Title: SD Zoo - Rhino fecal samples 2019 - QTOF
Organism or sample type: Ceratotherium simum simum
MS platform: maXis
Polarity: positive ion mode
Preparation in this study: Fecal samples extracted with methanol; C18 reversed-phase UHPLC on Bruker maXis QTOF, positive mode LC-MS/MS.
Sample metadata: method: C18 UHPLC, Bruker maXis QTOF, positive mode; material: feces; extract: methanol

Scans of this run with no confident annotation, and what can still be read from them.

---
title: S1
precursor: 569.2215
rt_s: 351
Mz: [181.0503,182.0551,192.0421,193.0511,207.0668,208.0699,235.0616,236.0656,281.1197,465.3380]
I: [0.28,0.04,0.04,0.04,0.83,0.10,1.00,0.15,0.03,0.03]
Ranked ion formulas (unconfirmed): C27H37O13+ (85% of fragment height). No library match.

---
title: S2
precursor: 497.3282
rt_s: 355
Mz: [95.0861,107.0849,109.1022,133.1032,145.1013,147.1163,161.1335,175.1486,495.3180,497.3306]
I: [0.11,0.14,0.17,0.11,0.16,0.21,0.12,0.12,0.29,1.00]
Fragments with one fitting formula: 109.1022 C8H13+, 95.0861 C7H11+. Formula: undetermined. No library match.

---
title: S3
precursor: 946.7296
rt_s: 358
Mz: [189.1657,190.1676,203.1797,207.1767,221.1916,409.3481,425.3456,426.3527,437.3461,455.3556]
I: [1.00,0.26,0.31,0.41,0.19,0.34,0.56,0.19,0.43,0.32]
Formula: undetermined. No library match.

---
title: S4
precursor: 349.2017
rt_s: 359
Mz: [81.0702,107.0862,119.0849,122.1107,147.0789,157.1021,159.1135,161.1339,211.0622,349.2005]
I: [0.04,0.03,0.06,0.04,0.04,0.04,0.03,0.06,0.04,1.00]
ion: ["C6H9+","C8H11+","C9H11+",null,"C10H11O+","C12H13+ (C8H16O5 lost)",null,null,null,"C20H29O5+ (precursor)"]
Tentative composition C20H29O5+. This spectrum alone may not be enough to confirm it. (p = 0.61)

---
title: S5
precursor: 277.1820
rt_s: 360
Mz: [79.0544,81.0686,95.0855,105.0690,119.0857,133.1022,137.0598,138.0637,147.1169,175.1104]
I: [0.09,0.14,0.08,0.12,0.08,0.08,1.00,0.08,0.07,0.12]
ion: ["C6H7+ (C11H18O3 lost)","C6H9+ (C11H16O3 lost)","C7H11+ (C10H14O3 lost)","C8H9+ (C9H16O3 lost)","C9H11+ (C8H14O3 lost)","C10H13+ (C7H12O3 lost)","C8H9O2+ (C9H16O lost)",null,"C11H15+ (C6H10O3 lost)","C12H15O+ (C5H10O2 lost)"]
Tentative composition C17H25O3+. A better scan would help confirm this. (p = 0.84).
Candidates for C17H24O3 [M+H]+, with the chance of each: shogaol, CCCCCC=CC(=O)CCc1ccc(O)c(OC)c1: 0.31; none of these: 0.69

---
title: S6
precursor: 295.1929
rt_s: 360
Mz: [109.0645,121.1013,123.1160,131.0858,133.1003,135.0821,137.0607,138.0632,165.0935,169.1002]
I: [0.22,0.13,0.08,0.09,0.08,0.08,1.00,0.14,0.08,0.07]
ion: ["C7H9O+ (C10H18O3 lost)","C9H13+ (C8H14O4 lost)","C9H15+ (C8H12O4 lost)","C10H11+ (C7H16O4 lost)","C10H13+ (C7H14O4 lost)",null,"C8H9O2+ (C9H18O2 lost)",null,null,null]
C17H27O4+; most likely C17H26O4 as [M+H]+. No structure assigned. A better scan would help confirm this. (p = 0.72)

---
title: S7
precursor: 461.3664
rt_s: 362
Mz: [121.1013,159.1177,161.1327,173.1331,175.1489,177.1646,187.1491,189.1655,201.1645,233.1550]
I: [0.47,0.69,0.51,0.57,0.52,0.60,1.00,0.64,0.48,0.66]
ion: ["C9H13+","C12H15+","C12H17+","C13H17+","C13H19+","C13H21+","C14H19+",null,"C15H21+","C15H21O2+"]
C29H49O4+; most likely C29H48O4 as [M+H]+. No structure assigned. (p = 0.76)

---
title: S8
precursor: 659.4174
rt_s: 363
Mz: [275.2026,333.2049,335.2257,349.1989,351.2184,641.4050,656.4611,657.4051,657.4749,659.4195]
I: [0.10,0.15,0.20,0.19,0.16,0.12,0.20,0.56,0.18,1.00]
Losses from the precursor: H2O to 641.4050. Formula: undetermined. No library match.

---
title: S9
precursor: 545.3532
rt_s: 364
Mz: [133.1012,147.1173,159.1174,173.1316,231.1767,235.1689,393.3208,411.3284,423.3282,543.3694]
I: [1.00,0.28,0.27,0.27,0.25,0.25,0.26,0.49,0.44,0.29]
Formula: undetermined. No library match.

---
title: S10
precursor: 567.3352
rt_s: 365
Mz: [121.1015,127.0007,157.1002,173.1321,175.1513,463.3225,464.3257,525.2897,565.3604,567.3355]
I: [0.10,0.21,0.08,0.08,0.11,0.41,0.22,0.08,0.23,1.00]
Losses from the precursor: C3H6 to 525.2897. Fragments with one fitting formula: 121.1015 C9H13+. Formula: undetermined. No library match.

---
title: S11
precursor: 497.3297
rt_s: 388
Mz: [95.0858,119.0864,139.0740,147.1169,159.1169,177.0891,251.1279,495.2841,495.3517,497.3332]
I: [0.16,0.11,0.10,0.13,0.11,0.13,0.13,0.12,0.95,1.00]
Fragments with one fitting formula: 95.0858 C7H11+. Formula: undetermined. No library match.

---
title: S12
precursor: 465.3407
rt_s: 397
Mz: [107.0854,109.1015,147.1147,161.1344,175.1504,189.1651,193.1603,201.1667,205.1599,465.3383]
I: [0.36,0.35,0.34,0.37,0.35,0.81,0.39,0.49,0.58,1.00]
ion: ["C8H11+","C8H13+","C11H15+","C9H21S+","C10H23S+",null,"C13H21O+","C12H25S+",null,"C28H49O3S+ (precursor)"]
[M+H]+ of C28H48O3S; best candidate, uncertain: CC(C)CCCC(C)C1CCC2C3CC=C4CC(OS(C)(=O)=O)CCC4(C)C3CCC12C. (p = 0.69)

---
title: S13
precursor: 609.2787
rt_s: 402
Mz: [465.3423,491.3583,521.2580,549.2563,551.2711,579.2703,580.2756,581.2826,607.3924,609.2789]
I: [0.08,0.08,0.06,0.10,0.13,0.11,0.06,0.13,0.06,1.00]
Losses from the precursor: CO to 581.2826, CH2O to 579.2703, C2H4O2 to 549.2563. Ranked ion formulas (unconfirmed): C26H51KO11P+ (79% of fragment height). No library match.

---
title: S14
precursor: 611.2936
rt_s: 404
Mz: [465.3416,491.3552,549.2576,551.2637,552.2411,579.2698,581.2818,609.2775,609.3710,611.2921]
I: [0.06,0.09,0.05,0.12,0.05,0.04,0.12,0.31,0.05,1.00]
Losses from the precursor: CH2O to 581.2818, CH4O to 579.2698. Formula: undetermined. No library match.

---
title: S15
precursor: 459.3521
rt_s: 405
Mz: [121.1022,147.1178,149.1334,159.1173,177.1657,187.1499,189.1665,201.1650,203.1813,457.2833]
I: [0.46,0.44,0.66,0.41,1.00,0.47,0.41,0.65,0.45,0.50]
ion: ["C9H13+","C11H15+","C11H17+","C12H15+",null,null,null,"C15H21+",null,null]
C29H47O4+; most likely C29H46O4 as [M+H]+. No structure assigned. (p = 0.95)

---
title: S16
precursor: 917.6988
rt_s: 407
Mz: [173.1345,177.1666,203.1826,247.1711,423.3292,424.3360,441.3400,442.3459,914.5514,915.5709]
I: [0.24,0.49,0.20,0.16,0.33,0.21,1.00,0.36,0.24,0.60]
Formula: undetermined. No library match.

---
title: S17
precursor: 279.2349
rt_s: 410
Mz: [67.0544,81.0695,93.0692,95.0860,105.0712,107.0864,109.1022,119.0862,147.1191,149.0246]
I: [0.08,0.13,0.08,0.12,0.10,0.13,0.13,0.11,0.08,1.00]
The ion is C18H31O2+. Much of the strong signal is not assigned to this ion.

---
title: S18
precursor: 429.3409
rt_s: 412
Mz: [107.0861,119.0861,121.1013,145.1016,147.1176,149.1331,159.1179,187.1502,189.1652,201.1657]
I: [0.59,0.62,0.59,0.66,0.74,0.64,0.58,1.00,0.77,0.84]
Fragments with one fitting formula: 149.1331 C11H17+, 121.1013 C9H13+, 107.0861 C8H11+. Ranked ion formulas (unconfirmed): C25H49O3S+ (95% of fragment height). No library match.

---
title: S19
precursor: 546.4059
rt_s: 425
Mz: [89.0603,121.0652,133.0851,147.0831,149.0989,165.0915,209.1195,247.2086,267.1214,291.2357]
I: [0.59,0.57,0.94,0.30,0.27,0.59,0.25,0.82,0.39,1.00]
Fragments with one fitting formula: 89.0603 C4H9O2+. Formula: undetermined. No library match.

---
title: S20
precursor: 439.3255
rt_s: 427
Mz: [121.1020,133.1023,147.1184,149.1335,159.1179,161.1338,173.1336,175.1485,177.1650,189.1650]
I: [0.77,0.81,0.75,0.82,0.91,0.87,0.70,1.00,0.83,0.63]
Fragments with one fitting formula: 149.1335 C11H17+, 121.1020 C9H13+. Formula: undetermined. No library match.

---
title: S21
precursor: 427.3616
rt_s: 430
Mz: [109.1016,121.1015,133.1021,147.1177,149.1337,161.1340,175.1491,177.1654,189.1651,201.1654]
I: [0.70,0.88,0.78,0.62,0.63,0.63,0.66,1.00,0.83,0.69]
ion: ["C8H13+","C9H13+","C10H13+","C11H15+","C11H17+",null,"C13H19+",null,"C14H21+","C15H21+"]
The ion is C29H47O2+. (p = 1.00)

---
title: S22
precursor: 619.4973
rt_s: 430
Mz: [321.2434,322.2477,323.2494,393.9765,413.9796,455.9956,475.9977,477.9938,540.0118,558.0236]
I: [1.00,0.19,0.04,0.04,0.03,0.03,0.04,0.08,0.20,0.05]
ion: ["C20H33O3+",null,null,null,null,null,null,null,null,null]
The ion is C36H68NaO6+. A better scan would help confirm this. (p = 0.92)

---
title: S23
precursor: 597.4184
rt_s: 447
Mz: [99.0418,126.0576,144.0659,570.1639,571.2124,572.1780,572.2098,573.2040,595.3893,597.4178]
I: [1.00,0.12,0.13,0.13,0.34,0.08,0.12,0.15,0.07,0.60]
ion: ["C3H8NaO2+",null,null,null,null,null,null,null,null,null]
Tentative composition C35H58NaO6+. A better scan would help confirm this. (p = 0.66)

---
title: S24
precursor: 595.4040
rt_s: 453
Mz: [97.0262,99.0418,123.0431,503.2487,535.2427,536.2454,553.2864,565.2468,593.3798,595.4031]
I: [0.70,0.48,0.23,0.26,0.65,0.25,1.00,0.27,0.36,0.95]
Formula: undetermined. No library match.

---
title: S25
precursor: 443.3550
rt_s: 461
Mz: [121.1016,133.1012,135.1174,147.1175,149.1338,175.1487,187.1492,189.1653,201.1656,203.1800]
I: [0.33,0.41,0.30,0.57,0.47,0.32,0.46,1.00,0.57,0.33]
ion: ["C9H13+","C10H13+","C10H15+","C11H15+","C11H17+","C13H19+","C14H19+","C14H21+",null,"C15H23+"]
C29H47O3+; most likely C29H46O3 as [M+H]+. No structure assigned. Class: Prenol lipids. (p = 0.74)

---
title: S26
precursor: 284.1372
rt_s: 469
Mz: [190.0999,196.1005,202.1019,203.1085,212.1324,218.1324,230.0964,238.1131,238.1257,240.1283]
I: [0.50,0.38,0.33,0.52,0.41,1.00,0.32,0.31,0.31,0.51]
Formula: undetermined. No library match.

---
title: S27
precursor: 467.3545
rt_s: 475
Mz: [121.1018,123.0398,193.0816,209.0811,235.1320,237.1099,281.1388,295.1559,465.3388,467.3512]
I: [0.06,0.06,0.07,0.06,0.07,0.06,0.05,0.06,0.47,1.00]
Fragments with one fitting formula: 121.1018 C9H13+. Formula: undetermined. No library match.

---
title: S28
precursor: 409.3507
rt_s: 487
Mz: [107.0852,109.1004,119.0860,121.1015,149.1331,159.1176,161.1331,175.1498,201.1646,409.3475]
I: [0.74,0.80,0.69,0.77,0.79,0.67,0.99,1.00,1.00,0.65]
ion: ["C8H11+","C8H13+","C9H11+","C9H13+","C11H17+","C12H15+","C12H17+",null,"C15H21+","C29H45O+ (precursor)"]
The ion is C29H45O+. (p = 0.97)

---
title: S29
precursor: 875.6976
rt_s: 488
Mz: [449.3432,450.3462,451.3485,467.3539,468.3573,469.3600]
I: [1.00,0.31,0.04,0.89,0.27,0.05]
ion: ["C31H45O2+",null,null,"C31H47O3+",null,null]
Tentative composition C58H92NaO4+. This ion alone may not settle the call. (p = 0.84)

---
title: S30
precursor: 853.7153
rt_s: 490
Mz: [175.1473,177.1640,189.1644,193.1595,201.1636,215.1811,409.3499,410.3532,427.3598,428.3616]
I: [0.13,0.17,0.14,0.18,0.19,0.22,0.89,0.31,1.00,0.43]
ion: ["C13H19+","C13H21+","C14H21+","C13H21O+","C15H21+","C16H23+","C29H45O+",null,"C29H47O2+",null]
Tentative composition C58H93O4+. (p = 0.90)

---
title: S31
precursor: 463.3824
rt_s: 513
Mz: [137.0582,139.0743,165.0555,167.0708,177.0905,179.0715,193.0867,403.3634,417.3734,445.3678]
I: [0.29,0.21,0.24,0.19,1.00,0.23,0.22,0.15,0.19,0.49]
ion: ["C8H9O2+","C8H11O2+","C9H9O3+","C9H11O3+","C11H13O2+","C10H11O3+","C11H13O3+",null,"C28H49O2+ (CH2O2 lost)","C29H49O3+ (H2O lost)"]
Tentative composition C29H51O4+. A better scan would help confirm this. (p = 0.53)

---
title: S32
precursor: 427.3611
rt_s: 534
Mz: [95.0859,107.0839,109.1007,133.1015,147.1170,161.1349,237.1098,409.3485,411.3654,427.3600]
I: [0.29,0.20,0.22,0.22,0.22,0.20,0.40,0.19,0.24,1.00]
Losses from the precursor: H2O to 409.3485. Fragments with one fitting formula: 95.0859 C7H11+. Formula: undetermined. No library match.

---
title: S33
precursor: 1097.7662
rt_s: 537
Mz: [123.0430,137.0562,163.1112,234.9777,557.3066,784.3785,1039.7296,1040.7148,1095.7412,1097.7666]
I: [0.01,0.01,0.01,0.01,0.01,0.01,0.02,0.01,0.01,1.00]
ion: [null,null,"C11H15O+","C3H4N2NaO9+",null,null,null,"C56H99N5NaO11+ (CH3N3 lost)",null,null]
Tentative composition C57H102N8NaO11+. This ion alone may not settle the call. (p = 0.66)

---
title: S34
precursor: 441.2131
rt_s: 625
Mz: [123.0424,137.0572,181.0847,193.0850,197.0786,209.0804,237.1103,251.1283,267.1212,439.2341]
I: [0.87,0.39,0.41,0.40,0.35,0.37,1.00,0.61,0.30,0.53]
ion: [null,"C6H10NaO2+",null,null,null,"C11H13O4+",null,"C14H19O4+ (C6H15NaO5 lost)",null,null]
C20H34NaO9+; most likely C20H34O9 as [M+Na]+. No structure assigned. A better scan would help confirm this. (p = 0.75)
